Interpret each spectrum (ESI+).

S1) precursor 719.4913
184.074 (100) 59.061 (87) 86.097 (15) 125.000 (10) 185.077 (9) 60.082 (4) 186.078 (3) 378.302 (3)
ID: Fragments with one fitting formula: 86.097 C5H12N+, 59.061 C2H7N2+. Eluted at 761 s.

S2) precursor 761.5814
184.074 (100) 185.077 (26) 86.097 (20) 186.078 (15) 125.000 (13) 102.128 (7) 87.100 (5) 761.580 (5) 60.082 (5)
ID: Fragments with one fitting formula: 102.128 C6H16N+, 86.097 C5H12N+. Eluted at 759 s.

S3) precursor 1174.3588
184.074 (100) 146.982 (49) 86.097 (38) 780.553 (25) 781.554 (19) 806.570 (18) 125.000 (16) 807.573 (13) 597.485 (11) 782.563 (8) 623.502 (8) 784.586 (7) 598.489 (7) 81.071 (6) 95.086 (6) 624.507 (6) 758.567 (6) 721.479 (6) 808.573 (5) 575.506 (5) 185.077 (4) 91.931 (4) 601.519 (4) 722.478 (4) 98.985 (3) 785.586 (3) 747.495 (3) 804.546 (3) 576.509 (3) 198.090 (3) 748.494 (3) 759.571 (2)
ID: Fragments with one fitting formula: 95.086 C7H11+, 86.097 C5H12N+, 81.071 C6H9+. Eluted at 751 s.

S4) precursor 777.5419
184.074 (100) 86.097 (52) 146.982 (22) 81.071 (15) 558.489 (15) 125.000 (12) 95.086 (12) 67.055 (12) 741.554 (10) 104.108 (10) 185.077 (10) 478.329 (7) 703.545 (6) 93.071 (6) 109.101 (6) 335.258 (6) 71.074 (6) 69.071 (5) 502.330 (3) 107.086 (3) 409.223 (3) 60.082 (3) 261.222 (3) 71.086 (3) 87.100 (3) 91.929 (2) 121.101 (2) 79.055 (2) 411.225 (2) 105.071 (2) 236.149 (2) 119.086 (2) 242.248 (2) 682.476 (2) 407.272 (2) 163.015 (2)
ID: Fragments with one fitting formula: 109.101 C8H13+, 104.108 C5H14NO+, 95.086 C7H11+, 93.071 C7H9+, 86.097 C5H12N+, 81.071 C6H9+, 67.055 C5H7+. Eluted at 753 s.

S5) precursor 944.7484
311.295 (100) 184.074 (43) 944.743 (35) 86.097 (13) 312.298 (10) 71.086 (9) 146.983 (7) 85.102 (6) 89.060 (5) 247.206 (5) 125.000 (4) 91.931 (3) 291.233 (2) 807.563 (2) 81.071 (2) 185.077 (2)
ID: Fragments with one fitting formula: 86.097 C5H12N+, 85.102 C6H13+, 71.086 C5H11+. Eluted at 758 s.

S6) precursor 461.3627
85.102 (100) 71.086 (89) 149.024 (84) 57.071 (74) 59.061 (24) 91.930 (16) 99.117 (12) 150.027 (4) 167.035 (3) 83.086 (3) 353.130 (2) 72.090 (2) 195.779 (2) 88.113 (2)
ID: [M+H]+ of C29H48O4; a weak lead is CC(C)CCCCCCCCOC(=O)c1ccccc1C(=O)OCCCCCCCC(C)C or something close to it. Eluted at 760 s.
Possible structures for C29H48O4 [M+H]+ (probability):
- CC(C)CCCCCCCCOC(=O)c1ccccc1C(=O)OCCCCCCCC(C)C (11%)
- 1-O-decyl 2-O-undecyl benzene-1,2-dicarboxylate, CCCCCCCCCCCOC(=O)c1ccccc1C(=O)OCCCCCCCCCC (8%)
- CC(C)CCCCCCCCCCOC(=O)c1ccccc1C(=O)OCCCCCC(C)C (5%)
- 1-O-decyl 2-O-(9-methyldecyl) benzene-1,2-dicarboxylate, CCCCCCCCCCOC(=O)c1ccccc1C(=O)OCCCCCCCCC(C)C (4%)
- 2-O-(8-methylnonyl) 1-O-undecyl benzene-1,2-dicarboxylate, CCCCCCCCCCCOC(=O)c1ccccc1C(=O)OCCCCCCCC(C)C (3%)
- other (69%)
Peak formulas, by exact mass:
- m/z 57.071 C4H9+
- m/z 71.086 C5H11+
- m/z 85.102 C6H13+
- m/z 99.117 C7H15+
- m/z 149.024 C8H5O3+

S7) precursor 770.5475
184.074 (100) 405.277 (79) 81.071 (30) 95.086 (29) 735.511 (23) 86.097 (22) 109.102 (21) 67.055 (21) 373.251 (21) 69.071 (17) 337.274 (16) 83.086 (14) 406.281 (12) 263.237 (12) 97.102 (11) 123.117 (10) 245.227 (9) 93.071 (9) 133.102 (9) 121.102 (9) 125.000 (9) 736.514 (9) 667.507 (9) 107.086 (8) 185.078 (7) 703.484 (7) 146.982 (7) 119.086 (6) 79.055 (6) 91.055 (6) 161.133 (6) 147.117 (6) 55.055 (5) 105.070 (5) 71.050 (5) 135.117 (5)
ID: Best ion formula, uncertain: C42H78N2O8P+. The selected precursor is its M+1 isotope peak. Eluted at 753 s.

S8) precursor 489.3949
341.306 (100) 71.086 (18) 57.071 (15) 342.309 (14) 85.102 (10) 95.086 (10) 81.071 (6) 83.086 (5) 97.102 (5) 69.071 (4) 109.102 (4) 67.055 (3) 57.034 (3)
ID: Best ion formula, uncertain: C27H54NO6+. The selected precursor is its M+1 isotope peak. Eluted at 754 s.

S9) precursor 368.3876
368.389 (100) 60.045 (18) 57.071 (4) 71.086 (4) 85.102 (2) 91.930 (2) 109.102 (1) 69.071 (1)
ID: [M+H]+ of C24H49NO; a weak lead is N-docosylacetamide, CCCCCCCCCCCCCCCCCCCCCCNC(C)=O or something close to it. Eluted at 753 s.
Possible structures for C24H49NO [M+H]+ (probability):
- N-docosylacetamide, CCCCCCCCCCCCCCCCCCCCCCNC(C)=O (55%)
- other (45%)
Peak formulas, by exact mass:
- m/z 57.071 C4H9+
- m/z 60.045 C2H6NO+
- m/z 71.086 C5H11+
- m/z 85.102 C6H13+
- m/z 109.102 C8H13+
- m/z 368.389 precursor

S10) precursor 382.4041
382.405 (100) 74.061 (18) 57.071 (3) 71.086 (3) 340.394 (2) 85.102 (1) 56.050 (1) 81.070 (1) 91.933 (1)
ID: [M+H]+ of C25H51NO; a weak lead is N-docosyl-N-methylacetamide, CCCCCCCCCCCCCCCCCCCCCCN(C)C(C)=O or something close to it. Eluted at 762 s.
Possible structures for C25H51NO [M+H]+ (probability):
- N-docosyl-N-methylacetamide, CCCCCCCCCCCCCCCCCCCCCCN(C)C(C)=O (69%)
- other (31%)
Peak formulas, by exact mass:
- m/z 56.050 C3H6N+
- m/z 57.071 C4H9+
- m/z 71.086 C5H11+
- m/z 74.061 C3H8NO+
- m/z 81.070 C6H9+
- m/z 85.102 C6H13+
- m/z 340.394 C23H50N+
- m/z 382.405 precursor

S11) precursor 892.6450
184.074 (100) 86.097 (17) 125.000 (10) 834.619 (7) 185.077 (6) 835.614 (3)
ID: Best ion formula, uncertain: C51H91NO9P+. Eluted at 757 s.
Peak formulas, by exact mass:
- m/z 86.097 C5H12N+
- m/z 125.000 C2H6O4P+
- m/z 184.074 C5H15NO4P+

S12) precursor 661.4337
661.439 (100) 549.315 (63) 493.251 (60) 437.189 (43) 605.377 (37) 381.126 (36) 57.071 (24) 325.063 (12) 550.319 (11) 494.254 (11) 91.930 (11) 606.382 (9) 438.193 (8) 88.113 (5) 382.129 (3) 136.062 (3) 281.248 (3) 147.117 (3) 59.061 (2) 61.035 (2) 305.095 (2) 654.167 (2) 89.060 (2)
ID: Best ion formula, uncertain: C42H62O4P+. Eluted at 759 s.
Possible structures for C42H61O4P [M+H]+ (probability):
- CC(C)(C)c1ccc(OP2(=O)Oc3c(cc(C(C)(C)C)cc3C(C)(C)C)-c3cc(C(C)(C)C)cc(C(C)(C)C)c3O2)c(C(C)(C)C)c1 (in silico) (15%)
- other (85%)
Peak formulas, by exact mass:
- m/z 57.071 C4H9+
- m/z 147.117 C11H15+
- m/z 325.063 C18H14O4P+
- m/z 381.126 C22H22O4P+
- m/z 437.189 C26H30O4P+
- m/z 493.251 C30H38O4P+
- m/z 549.315 C34H46O4P+
- m/z 605.377 C38H54O4P+
- m/z 661.439 precursor

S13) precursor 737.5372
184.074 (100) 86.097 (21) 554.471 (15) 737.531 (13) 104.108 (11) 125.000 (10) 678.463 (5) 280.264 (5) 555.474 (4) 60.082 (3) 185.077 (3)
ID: Fragments with one fitting formula: 104.108 C5H14NO+, 86.097 C5H12N+. Eluted at 753 s.

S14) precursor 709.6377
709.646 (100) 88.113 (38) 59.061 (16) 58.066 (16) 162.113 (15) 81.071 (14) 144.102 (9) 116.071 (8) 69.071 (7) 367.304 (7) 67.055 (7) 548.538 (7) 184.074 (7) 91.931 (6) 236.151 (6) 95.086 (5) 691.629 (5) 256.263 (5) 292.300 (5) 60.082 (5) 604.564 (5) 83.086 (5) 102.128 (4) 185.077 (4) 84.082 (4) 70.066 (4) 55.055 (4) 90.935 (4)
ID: Precursor loses H2O to 691.629. Fragments with one fitting formula: 116.071 C5H10NO2+, 102.128 C6H16N+, 95.086 C7H11+, 88.113 C5H14N+, 84.082 C5H10N+, 83.086 C6H11+, 81.071 C6H9+, 70.066 C4H8N+, 69.071 C5H9+, 67.055 C5H7+, 60.082 C3H10N+, 59.061 C2H7N2+, 58.066 C3H8N+, 55.055 C4H7+. Eluted at 761 s.

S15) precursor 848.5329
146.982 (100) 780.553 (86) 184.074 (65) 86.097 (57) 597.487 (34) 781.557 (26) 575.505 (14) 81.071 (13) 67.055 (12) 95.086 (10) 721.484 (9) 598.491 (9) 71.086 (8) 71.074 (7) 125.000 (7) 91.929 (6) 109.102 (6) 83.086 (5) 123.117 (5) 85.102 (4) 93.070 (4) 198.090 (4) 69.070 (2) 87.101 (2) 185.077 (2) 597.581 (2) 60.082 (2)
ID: Fragments with one fitting formula: 109.102 C8H13+, 95.086 C7H11+, 86.097 C5H12N+, 83.086 C6H11+, 81.071 C6H9+, 71.086 C5H11+, 67.055 C5H7+. Eluted at 754 s.

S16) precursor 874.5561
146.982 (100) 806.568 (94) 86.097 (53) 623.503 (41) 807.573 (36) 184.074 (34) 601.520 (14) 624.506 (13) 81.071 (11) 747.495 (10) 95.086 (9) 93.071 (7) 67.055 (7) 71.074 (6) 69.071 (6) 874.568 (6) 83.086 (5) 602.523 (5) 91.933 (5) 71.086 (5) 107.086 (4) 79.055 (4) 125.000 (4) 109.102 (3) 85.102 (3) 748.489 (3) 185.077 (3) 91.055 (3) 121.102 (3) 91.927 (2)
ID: Fragments with one fitting formula: 95.086 C7H11+, 93.071 C7H9+, 86.097 C5H12N+, 83.086 C6H11+, 81.071 C6H9+, 69.071 C5H9+, 67.055 C5H7+. Eluted at 759 s.

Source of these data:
Organism: Homo sapiens
MS platform: Q-Exactive
Preparation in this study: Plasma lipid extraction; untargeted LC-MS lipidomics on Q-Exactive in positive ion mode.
Clinical group: normal control
Method: positive mode LC-MS, Q-Exactive
Material: plasma
Project: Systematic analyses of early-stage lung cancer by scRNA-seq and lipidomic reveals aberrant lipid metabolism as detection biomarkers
